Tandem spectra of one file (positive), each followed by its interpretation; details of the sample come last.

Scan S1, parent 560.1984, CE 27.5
{69.0344, 5} <C4H5O+>|{81.0707, 5} <C6H9+>|{85.0292, 15} <C4H5O2+>|{97.0290, 5} <C5H5O2+>|{169.0500, 6} <C8H9O4+>|{179.0343, 10} <C9H7O4+>|{181.0497, 9} <C9H9O4+>|{197.0448, 45} <C9H9O5+>|{223.0605, 6} <C11H11O5+>|{265.1074, 100} <C14H17O5+>|{427.1615, 3}
What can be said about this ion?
Tentative composition C24H34NO14+.

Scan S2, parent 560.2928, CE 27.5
{69.0708, 8} <C5H9+>|{70.0659, 75} <C4H8N+>|{74.0608, 7} <C3H8NO+>|{86.0971, 100} <C5H12N+>|{88.0399, 5} <C3H6NO2+>|{116.0709, 5} <C5H10NO2+>|{125.0711, 12} <C6H9N2O+>|{134.0813, 10} <C5H12NO3+>|{171.0768, 5} <C7H11N2O3+>|{183.1491, 6} <C10H19N2O+>|{185.0922, 21} <C8H13N2O3+>|{196.0606, 20} <C9H10NO4+>|{199.1078, 6} <C9H15N2O3+>|{213.0871, 18} <C9H13N2O4+>|{215.1389, 6} <C10H19N2O3+>|{217.1182, 7} <C9H17N2O4+>|{235.1287, 8} <C9H19N2O5+>|{326.1710, 24} <C15H24N3O5+>|{409.2066, 6} <C18H33O10+ (loss of C6H9N5)>|{427.2178, 21} <C19H31N4O7+ (loss of C5H11NO3)>|{524.2731, 6} <C24H38N5O8+ (loss of 2 H2O)>|{560.2950, 10} <precursor>
Annotation?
Tentative composition C24H42N5O10+.

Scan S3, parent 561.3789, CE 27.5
{55.0551, 21} <C4H7+>|{67.0551, 74} <C5H7+>|{69.0707, 20} <C5H9+>|{79.0550, 40} <C6H7+>|{81.0706, 63} <C6H9+>|{91.0548, 42} <C7H7+>|{93.0705, 51} <C7H9+>|{95.0861, 33} <C7H11+>|{105.0704, 33} <C8H9+>|{107.0861, 31} <C8H11+>|{109.1017, 32} <C8H13+>|{119.0859, 26} <C9H11+>|{121.1015, 22} <C9H13+>|{131.0857, 26} <C10H11+>|{133.1014, 30} <C10H13+>|{135.1169, 15} <C10H15+>|{145.1014, 19} <C11H13+>|{159.1171, 15} <C12H15+>|{315.2324, 17} <C21H31O2+>|{525.3569, 23} <C33H49O5+ (loss of 2 H2O)>|{543.3683, 100} <C33H51O6+ (loss of H2O)>|{561.3774, 56} <precursor>
Best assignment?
Ion C33H53O7+, likely [M+H]+ of C33H52O7; structure open.

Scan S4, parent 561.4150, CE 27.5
{55.0551, 21} <C4H7+>|{67.0551, 74} <C5H7+>|{69.0707, 18} <C5H9+>|{71.0500, 43} <C4H7O+>|{79.0550, 54} <C6H7+>|{81.0706, 92} <C6H9+>|{91.0549, 54} <C7H7+>|{93.0705, 61} <C7H9+>|{95.0862, 34} <C7H11+>|{105.0704, 34} <C8H9+>|{107.0860, 29} <C8H11+>|{109.1016, 17} <C8H13+>|{119.0859, 16} <C9H11+>|{121.1015, 22} <C9H13+>|{123.1172, 15} <C9H15+>|{131.0857, 17} <C10H11+>|{133.1014, 31} <C10H13+>|{135.1170, 14} <C10H15+>|{183.1382, 17} <C11H19O2+>|{517.3895, 28} <C32H53O5+ (loss of C2H4O)>|{529.3895, 30} <C33H53O5+ (loss of CH4O)>|{561.4156, 100} <precursor>
What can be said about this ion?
Tentative composition C34H57O6+.

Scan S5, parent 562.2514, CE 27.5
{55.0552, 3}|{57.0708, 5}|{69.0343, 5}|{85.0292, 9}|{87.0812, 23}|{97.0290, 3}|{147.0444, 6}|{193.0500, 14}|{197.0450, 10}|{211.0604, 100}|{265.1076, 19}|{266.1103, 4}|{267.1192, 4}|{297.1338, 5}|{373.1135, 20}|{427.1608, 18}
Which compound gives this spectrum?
Low-mass fragments fit 87.0812 C5H11O+, 85.0292 C4H5O2+, 69.0343 C4H5O+. Candidate ion formulas, none certain: C25H40NO13+, score 0.27. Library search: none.

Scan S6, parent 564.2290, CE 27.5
{55.0552, 4}|{57.0708, 5} <C4H9+>|{69.0343, 5} <C4H5O+>|{85.0291, 8} <C4H5O2+>|{87.0811, 27} <C5H11O+>|{97.0290, 4}|{127.0393, 3}|{147.0442, 5} <C9H7O2+>|{193.0498, 13} <C10H9O4+>|{197.0445, 7} <C9H9O5+>|{211.0602, 100} <C10H11O5+>|{265.1072, 16} <C14H17O5+>|{297.1338, 4} <C15H21O6+>|{373.1134, 15} <C16H21O10+ (loss of C8H17NO4)>|{427.1603, 13} <C20H27O10+ (loss of C4H11NO4)>
Which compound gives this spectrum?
Ion C24H38NO14+, likely [M+NH4]+ of C24H34O14; structure open.

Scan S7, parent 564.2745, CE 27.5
{57.0344, 12} <C3H5O+>|{58.9959, 17} <C2H3S+>|{79.0549, 7} <C6H7+>|{81.0706, 46} <C6H9+>|{86.9906, 16} <C3H3OS+>|{87.0270, 8} <C4H7S+>|{99.0810, 17} <C6H11O+>|{116.0169, 76} <C4H6NOS+>|{130.0501, 14} <C5H8NO3+>|{142.0325, 12} <C6H8NOS+>|{142.0499, 7} <C6H8NO3+>|{144.0116, 29} <C5H6NO2S+>|{162.0221, 59} <C5H8NO3S+>|{176.1436, 83} <C12H18N+>|{188.0556, 11} <C7H10NO5+>|{202.1591, 9} <C14H20N+>|{216.0690, 6} <C9H14NO3S+>|{245.0591, 13} <C9H13N2O4S+>|{288.1596, 24} <C17H22NO3+>|{291.0646, 34}|{389.1379, 53} <C16H25N2O7S+ (loss of C12H17N)>|{564.2742, 100} <precursor>
Identity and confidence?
Tentative composition C28H42N3O7S+.

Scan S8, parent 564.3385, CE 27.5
{55.0552, 12} <C4H7+>|{67.0552, 15} <C5H7+>|{69.0707, 9} <C5H9+>|{79.0550, 20} <C6H7+>|{81.0705, 15} <C6H9+>|{83.0863, 9} <C6H11+>|{91.0550, 11} <C7H7+>|{93.0704, 12} <C7H9+>|{97.1016, 16} <C7H13+>|{105.0703, 12} <C8H9+>|{107.0860, 37} <C8H11+>|{119.0857, 8} <C9H11+>|{125.0962, 17} <C8H13O+>|{133.1014, 9} <C10H13+>|{145.1012, 12} <C11H13+>|{189.1126, 12} <C9H17O4+>|{227.1280, 18} <C12H19O4+>|{245.1391, 9} <C12H21O5+>|{257.1906, 16} <C18H25O+>|{275.2005, 30} <C18H27O2+>|{349.2375, 100}|{367.2508, 10}
Annotation?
Ion C27H50NO11+, likely [M+NH4]+ of C27H46O11; structure open.

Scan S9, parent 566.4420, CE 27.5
{55.0553, 21} <C4H7+>|{57.0344, 11} <C3H5O+>|{67.0551, 72} <C5H7+>|{69.0708, 28} <C5H9+>|{79.0550, 27} <C6H7+>|{81.0707, 73} <C6H9+>|{83.0862, 20} <C6H11+>|{91.0551, 18} <C7H7+>|{93.0705, 43} <C7H9+>|{95.0862, 41} <C7H11+>|{97.0652, 9} <C6H9O+>|{105.0704, 12} <C8H9+>|{107.0861, 25} <C8H11+>|{109.1016, 16} <C8H13+>|{121.1017, 14} <C9H13+>|{133.1014, 9} <C10H13+>|{135.1169, 9} <C10H15+>|{149.1329, 20} <C11H17+>|{159.1172, 11} <C12H15+>|{269.1752, 71} <C15H25O4+>|{337.2737, 71} <C21H37O3+>|{531.4048, 100} <C33H55O5+ (loss of H2O + NH3)>
Which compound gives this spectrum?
Tentative composition C33H60NO6+.

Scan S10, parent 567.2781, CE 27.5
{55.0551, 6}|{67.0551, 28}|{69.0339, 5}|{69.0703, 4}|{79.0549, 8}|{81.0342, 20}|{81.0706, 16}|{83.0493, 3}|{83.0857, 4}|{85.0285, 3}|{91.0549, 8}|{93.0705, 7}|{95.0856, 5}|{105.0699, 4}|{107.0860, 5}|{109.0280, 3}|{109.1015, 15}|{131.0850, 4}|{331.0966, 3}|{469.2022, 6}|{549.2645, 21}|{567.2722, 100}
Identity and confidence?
Low-mass fragments fit 109.1015 C8H13+, 107.0860 C8H11+, 105.0699 C8H9+, 95.0856 C7H11+, 93.0705 C7H9+, 91.0549 C7H7+, 85.0285 C4H5O2+, 83.0857 C6H11+, 83.0493 C5H7O+, 81.0706 C6H9+, 81.0342 C5H5O+, 79.0549 C6H7+, 69.0703 C5H9+, 69.0339 C4H5O+. Formula: undetermined. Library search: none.

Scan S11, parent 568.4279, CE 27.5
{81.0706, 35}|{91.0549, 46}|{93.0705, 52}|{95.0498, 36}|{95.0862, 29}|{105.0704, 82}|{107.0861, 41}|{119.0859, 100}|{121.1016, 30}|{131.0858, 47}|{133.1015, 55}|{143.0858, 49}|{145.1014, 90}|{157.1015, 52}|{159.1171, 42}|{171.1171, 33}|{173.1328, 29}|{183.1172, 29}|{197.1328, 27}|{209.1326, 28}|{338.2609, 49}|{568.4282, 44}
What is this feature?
Low-mass fragments fit 173.1328 C13H17+, 171.1171 C13H15+, 159.1171 C12H15+, 157.1015 C12H13+, 145.1014 C11H13+, 143.0858 C11H11+, 133.1015 C10H13+, 131.0858 C10H11+, 121.1016 C9H13+, 119.0859 C9H11+, 107.0861 C8H11+, 105.0704 C8H9+, 95.0862 C7H11+, 95.0498 C6H7O+, 93.0705 C7H9+, 91.0549 C7H7+, 81.0706 C6H9+. Candidate ion formulas, none certain: C36H59NO2P+, score 0.15. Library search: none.

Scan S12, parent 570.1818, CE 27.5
{69.0344, 5} <C4H5O+>|{85.0291, 13} <C4H5O2+>|{183.0290, 3}|{208.0974, 3}|{220.0970, 5} <C12H14NO3+>|{262.0708, 6} <C13H12NO5+>|{277.0950, 9}|{278.1028, 6} <C14H16NO5+>|{302.1032, 3}|{330.0969, 7} <C17H16NO6+>|{344.1133, 7} <C18H18NO6+>|{348.1077, 6} <C17H18NO7+>|{362.1237, 6} <C18H20NO7+>|{372.1081, 19} <C19H18NO7+ (loss of C6H14O7)>|{408.1292, 100} <C19H22NO9+ (loss of C6H10O5)>|{570.1815, 14} <precursor>
What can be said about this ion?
Tentative composition C25H32NO14+.

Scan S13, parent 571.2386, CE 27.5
{55.0550, 28} <C4H7+>|{67.0551, 43} <C5H7+>|{79.0549, 42} <C6H7+>|{81.0342, 100} <C5H5O+>|{81.0706, 43} <C6H9+>|{85.0290, 25} <C4H5O2+>|{91.0548, 40} <C7H7+>|{93.0708, 37} <C7H9+>|{95.0498, 47} <C6H7O+>|{123.0444, 26} <C7H7O2+>|{147.0444, 35} <C9H7O2+>|{179.0337, 25} <C9H7O4+>|{185.0449, 96} <C8H9O5+>|{197.0447, 68} <C9H9O5+>|{235.1324, 43} <C14H19O3+>|{301.1440, 28} <C18H21O4+>|{317.1392, 33} <C18H21O5+>|{319.1552, 33} <C18H23O5+>|{335.1493, 37} <C18H23O6+>|{337.1644, 26} <C18H25O6+>|{359.1495, 33} <C20H23O6+>|{377.1595, 33} <C20H25O7+ (loss of C7H14O6)>
Annotation?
Ion C27H39O13+, likely [M+H]+ of C27H38O13; structure open.

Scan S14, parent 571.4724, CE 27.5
{55.0551, 33} <C4H7+>|{57.0708, 13} <C4H9+>|{67.0551, 30} <C5H7+>|{69.0707, 34} <C5H9+>|{71.0863, 8} <C5H11+>|{79.0550, 26} <C6H7+>|{81.0706, 25} <C6H9+>|{83.0862, 29} <C6H11+>|{91.0548, 16} <C7H7+>|{93.0704, 31} <C7H9+>|{95.0861, 21} <C7H11+>|{97.1017, 21} <C7H13+>|{105.0703, 8} <C8H9+>|{107.0860, 11} <C8H11+>|{109.1016, 8} <C8H13+>|{111.1174, 7} <C8H15+>|{119.0859, 6} <C9H11+>|{121.1014, 15} <C9H13+>|{131.0857, 5} <C10H11+>|{135.1170, 8} <C10H15+>|{261.2207, 4} <C18H29O+>|{571.4724, 100} <precursor>
What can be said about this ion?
Tentative composition C37H63O4+.

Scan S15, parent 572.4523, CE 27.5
{55.0551, 32} <C4H7+>|{57.0708, 12} <C4H9+>|{67.0551, 41} <C5H7+>|{69.0707, 37} <C5H9+>|{71.0500, 15} <C4H7O+>|{71.0863, 9} <C5H11+>|{79.0550, 11} <C6H7+>|{81.0706, 67} <C6H9+>|{83.0863, 31} <C6H11+>|{91.0549, 16} <C7H7+>|{93.0707, 10} <C7H9+>|{95.0860, 8} <C7H11+>|{97.1018, 21} <C7H13+>|{105.0704, 9} <C8H9+>|{107.0860, 8} <C8H11+>|{123.1170, 9} <C9H15+>|{133.1014, 13} <C10H13+>|{301.2014, 19} <C16H29O5+>|{311.2583, 36} <C19H35O3+>|{479.3734, 100} <C29H51O5+ (loss of C3H11NO2)>|{505.3888, 8} <C31H53O5+ (loss of CH9NO2)>|{537.4152, 60} <C32H57O6+ (loss of H2O + NH3)>
What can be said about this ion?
Tentative composition C32H62NO7+.

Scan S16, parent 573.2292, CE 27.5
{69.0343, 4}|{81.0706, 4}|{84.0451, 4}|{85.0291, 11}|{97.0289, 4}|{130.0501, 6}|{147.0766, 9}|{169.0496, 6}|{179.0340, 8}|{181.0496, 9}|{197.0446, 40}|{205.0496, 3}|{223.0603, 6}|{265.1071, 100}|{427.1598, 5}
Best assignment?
Low-mass fragments fit 147.0766 C5H11N2O3+, 130.0501 C5H8NO3+, 85.0291 C4H5O2+. Candidate ion formulas, none certain: C25H37N2O13+, score 0.39. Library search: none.

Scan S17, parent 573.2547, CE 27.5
{67.0551, 68} <C5H7+>|{69.0343, 26} <C4H5O+>|{71.0500, 57} <C4H7O+>|{79.0550, 23} <C6H7+>|{81.0343, 70} <C5H5O+>|{81.0707, 100} <C6H9+>|{91.0549, 34} <C7H7+>|{93.0705, 22} <C7H9+>|{105.0704, 19} <C8H9+>|{107.0860, 20} <C8H11+>|{109.0289, 37} <C6H5O2+>|{123.1171, 21} <C9H15+>|{127.0394, 58} <C6H7O3+>|{133.1015, 34} <C10H13+>|{151.1122, 19} <C10H15O+>|{185.0448, 93} <C8H9O5+>|{187.1330, 43} <C10H19O3+>|{195.1380, 23} <C12H19O2+>|{201.1490, 22} <C11H21O3+>|{295.1544, 20} <C16H23O5+>|{313.1647, 75} <C16H25O6+>|{339.1811, 32} <C18H27O6+>
Annotation?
Tentative composition C27H41O13+.

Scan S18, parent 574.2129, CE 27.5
{69.0344, 5} <C4H5O+>|{81.0706, 5} <C6H9+>|{85.0291, 14} <C4H5O2+>|{97.0289, 5} <C5H5O2+>|{151.0394, 3}|{169.0495, 7} <C8H9O4+>|{179.0342, 9} <C9H7O4+>|{181.0497, 10} <C9H9O4+>|{197.0447, 45} <C9H9O5+>|{198.0478, 3}|{205.0498, 3}|{223.0604, 7} <C11H11O5+>|{265.1073, 100} <C14H17O5+>|{266.1109, 12}|{427.1597, 4}
Annotation?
Ion C25H36NO14+, likely [M+NH4]+ of C25H32O14; structure open.

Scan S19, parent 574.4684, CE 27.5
{55.0552, 9} <C4H7+>|{57.0709, 27} <C4H9+>|{67.0552, 36} <C5H7+>|{69.0708, 10} <C5H9+>|{71.0500, 17} <C4H7O+>|{71.0864, 18} <C5H11+>|{79.0551, 8} <C6H7+>|{81.0707, 62} <C6H9+>|{83.0863, 11} <C6H11+>|{85.1019, 11} <C6H13+>|{91.0550, 12} <C7H7+>|{93.0706, 8} <C7H9+>|{95.0862, 19} <C7H11+>|{105.0704, 6} <C8H9+>|{107.0861, 7} <C8H11+>|{109.1018, 9} <C8H13+>|{123.1173, 11} <C9H15+>|{133.1015, 10} <C10H13+>|{301.2014, 20} <C16H29O5+>|{313.2741, 26} <C19H37O3+>|{481.3897, 100} <C29H53O5+ (loss of C3H11NO2)>|{539.4315, 50} <C32H59O6+ (loss of H2O + NH3)>
Best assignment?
Tentative composition C32H64NO7+.

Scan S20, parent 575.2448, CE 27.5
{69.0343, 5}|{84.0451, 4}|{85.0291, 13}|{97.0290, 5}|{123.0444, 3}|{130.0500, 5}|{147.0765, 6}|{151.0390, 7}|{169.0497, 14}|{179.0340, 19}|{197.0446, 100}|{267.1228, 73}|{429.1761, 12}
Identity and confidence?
Low-mass fragments fit 147.0765 C5H11N2O3+, 85.0291 C4H5O2+. Candidate ion formulas, none certain: C25H39N2O13+, score 0.37. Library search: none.

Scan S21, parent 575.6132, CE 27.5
{55.0552, 43} <C4H7+>|{57.0708, 72} <C4H9+>|{67.0551, 60} <C5H7+>|{69.0708, 68} <C5H9+>|{71.0864, 60} <C5H11+>|{79.0551, 16} <C6H7+>|{81.0707, 100} <C6H9+>|{83.0863, 59} <C6H11+>|{85.1019, 35} <C6H13+>|{91.0549, 10}|{93.0705, 11} <C7H9+>|{95.0862, 79} <C7H11+>|{97.1018, 44} <C7H13+>|{109.1017, 54} <C8H13+>|{111.1174, 30} <C8H15+>|{123.1173, 30} <C9H15+>|{125.1329, 14} <C9H17+>|{137.1326, 10} <C10H17+>|{313.2736, 9}|{482.3932, 52}|{540.4348, 26}|{557.6043, 10} <C40H77+ (loss of H2O)>
Identity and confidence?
Tentative composition C40H79O+.

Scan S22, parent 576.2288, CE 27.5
{69.0344, 5} <C4H5O+>|{85.0291, 14} <C4H5O2+>|{97.0289, 6} <C5H5O2+>|{127.0395, 3}|{151.0392, 6} <C8H7O3+>|{169.0497, 13} <C8H9O4+>|{179.0340, 18} <C9H7O4+>|{197.0445, 100} <C9H9O5+>|{267.1227, 73} <C14H19O5+>|{429.1757, 14} <C20H29O10+ (loss of C5H9NO4)>
Annotation?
Tentative composition C25H38NO14+.

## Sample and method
Source given for the study: Pleuropterus multiflorus
MS platform: Q Exactive
Data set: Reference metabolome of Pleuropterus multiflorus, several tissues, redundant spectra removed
